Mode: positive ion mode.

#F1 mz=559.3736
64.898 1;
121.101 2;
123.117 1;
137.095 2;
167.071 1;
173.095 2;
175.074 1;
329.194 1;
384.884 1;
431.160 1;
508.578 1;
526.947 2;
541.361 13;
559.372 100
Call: Best ion formula, uncertain: C32H51N2O6+. This scan alone may not settle the call. tR 426 s.
Fragment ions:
  559.372 C32H51N2O6+ precursor
  541.361 C32H49N2O5+ (H2O lost)
  329.194 C17H29O6+
  175.074 C11H11O2+
  173.095 C12H13O+
  167.071 C9H11O3+
  137.095 C9H13O+
  123.117 C9H15+
  121.101 C9H13+

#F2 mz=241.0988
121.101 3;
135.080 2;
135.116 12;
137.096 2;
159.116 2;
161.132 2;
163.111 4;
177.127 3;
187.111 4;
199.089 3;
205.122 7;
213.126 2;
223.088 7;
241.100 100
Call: Losses from the precursor: H2O to 223.088, HCl to 205.122, C2H2O to 199.089, HPO3 to 161.132. Small ions: 163.111 C11H15O+, 161.132 C12H17+, 159.116 C12H15+, 137.096 C9H13O+, 135.116 C10H15+, 135.080 C9H11O+, 121.101 C9H13+. Ranked ion formulas (unconfirmed): C13H18ClO2+ (score 0.46, explains 81%). tR 427 s.

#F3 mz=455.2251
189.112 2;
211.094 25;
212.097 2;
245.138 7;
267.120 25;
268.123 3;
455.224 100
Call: Best ion formula, uncertain: C21H36NaO9+. tR 409 s.
Fragment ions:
  455.224 C21H36NaO9+ precursor
  267.120 C12H20NaO5+ (C9H16O4 lost)
  245.138 C12H21O5+
  211.094 C9H16NaO4+
  189.112 C9H17O4+

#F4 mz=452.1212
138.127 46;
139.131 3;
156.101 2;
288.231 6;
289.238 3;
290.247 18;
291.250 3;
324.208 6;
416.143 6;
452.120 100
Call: Losses from the precursor: HCl to 416.143. Small ions: 138.127 C9H16N+. tR 422 s.

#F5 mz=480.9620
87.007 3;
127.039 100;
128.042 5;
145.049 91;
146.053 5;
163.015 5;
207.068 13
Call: Small ions: 145.049 C6H9O4+, 127.039 C6H7O3+. tR 418 s.

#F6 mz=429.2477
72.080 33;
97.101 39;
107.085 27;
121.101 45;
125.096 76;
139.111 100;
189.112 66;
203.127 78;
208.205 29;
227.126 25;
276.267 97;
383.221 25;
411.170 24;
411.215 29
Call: Best ion formula, uncertain: C22H37O8+. This scan alone may not settle the call. tR 436 s.
Fragment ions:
  227.126 C12H19O4+
  203.127 C10H19O4+
  189.112 C9H17O4+
  139.111 C9H15O+
  125.096 C8H13O+
  121.101 C9H13+
  107.085 C8H11+
  97.101 C7H13+

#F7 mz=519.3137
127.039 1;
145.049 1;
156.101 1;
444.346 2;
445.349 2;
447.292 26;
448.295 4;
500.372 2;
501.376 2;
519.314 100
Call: [M+Na]+ of C24H48O10; best candidate, uncertain: CCCCCCCOCCOCCOCCOCCOCCOCCOCCOCCC(=O)O. tR 432 s.
Fragment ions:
  519.314 C24H48NaO10+ precursor
  447.292 C21H44NaO8+ (C3H4O2 lost)
  145.049 C6H9O4+
  127.039 C6H7O3+
Possible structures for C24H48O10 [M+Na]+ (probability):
  0.67 CCCCCCCOCCOCCOCCOCCOCCOCCOCCOCCC(=O)O
  0.05 CC(O)COC(C)COC(C)COC(C)COC(C)COC(C)COC(C)COCCC(=O)O
  0.28 not listed

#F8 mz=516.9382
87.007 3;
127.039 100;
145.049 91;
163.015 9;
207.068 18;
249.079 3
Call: Small ions: 145.049 C6H9O4+, 127.039 C6H7O3+. tR 429 s.

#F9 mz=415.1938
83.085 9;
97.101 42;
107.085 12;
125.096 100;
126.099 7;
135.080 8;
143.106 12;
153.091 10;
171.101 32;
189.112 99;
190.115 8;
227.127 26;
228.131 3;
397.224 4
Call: Small ions: 171.101 C9H15O3+, 153.091 C9H13O2+, 143.106 C8H15O2+, 135.080 C9H11O+, 125.096 C8H13O+, 107.085 C8H11+, 97.101 C7H13+, 83.085 C6H11+. Ranked ion formulas (unconfirmed): C24H31O4S+ (score 0.45, explains 80%). tR 415 s.

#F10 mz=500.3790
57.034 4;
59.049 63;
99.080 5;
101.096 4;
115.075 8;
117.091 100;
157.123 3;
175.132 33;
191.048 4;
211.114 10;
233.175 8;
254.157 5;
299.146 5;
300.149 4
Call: [M+NH4]+ of C24H50O9, probably PPG (8), CC(O)COC(C)COC(C)COC(C)COC(C)COC(C)COC(C)COC(C)CO. tR 427 s.
Fragment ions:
  175.132 C9H19O3+
  117.091 C6H13O2+
  115.075 C6H11O2+
  99.080 C6H11O+
  59.049 C3H7O+
Possible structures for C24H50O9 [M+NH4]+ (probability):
  0.70 PPG (8), CC(O)COC(C)COC(C)COC(C)COC(C)COC(C)COC(C)COC(C)CO
  0.06 CC(O)COC(C)COC(C)COC(C)COCC(C)OCC(C)OCC(C)OCC(C)O
  0.24 not listed

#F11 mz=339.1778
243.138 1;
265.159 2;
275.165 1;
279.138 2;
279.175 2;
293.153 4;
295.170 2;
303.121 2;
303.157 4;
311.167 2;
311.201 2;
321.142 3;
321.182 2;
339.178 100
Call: Best ion formula, uncertain: C16H28NaO6+. Another ion of the same compound would help confirm this. tR 431 s.

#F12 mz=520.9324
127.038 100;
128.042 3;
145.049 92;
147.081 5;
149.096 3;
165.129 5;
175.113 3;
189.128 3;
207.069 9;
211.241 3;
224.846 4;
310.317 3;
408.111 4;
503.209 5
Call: Small ions: 145.049 C6H9O4+, 127.038 C6H7O3+. Ranked ion formulas (unconfirmed): C16H9O16S2+ (score 0.12, explains 39%). tR 419 s.

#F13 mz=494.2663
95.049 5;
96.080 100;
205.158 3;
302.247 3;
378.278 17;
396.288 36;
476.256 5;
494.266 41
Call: Losses from the precursor: H3PO4 to 396.288. Small ions: 96.080 C6H10N+, 95.049 C6H7O+. tR 409 s.

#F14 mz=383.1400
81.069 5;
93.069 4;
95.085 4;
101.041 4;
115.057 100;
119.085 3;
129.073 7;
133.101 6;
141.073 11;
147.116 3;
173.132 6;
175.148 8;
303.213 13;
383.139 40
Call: Small ions: 173.132 C13H17+, 133.101 C10H13+. tR 436 s.

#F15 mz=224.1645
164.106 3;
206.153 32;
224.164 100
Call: Likely formula C13H21NO2 ([M+H]+, ion C13H22NO2+). tR 424 s.
Fragment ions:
  224.164 C13H22NO2+ precursor
  206.153 C13H20NO+ (H2O lost)
  164.106 C10H14NO+ (C3H8O lost)

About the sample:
Source given for the study: environmental samples
Acquired on: LTQ Orbitrap Elite
Material: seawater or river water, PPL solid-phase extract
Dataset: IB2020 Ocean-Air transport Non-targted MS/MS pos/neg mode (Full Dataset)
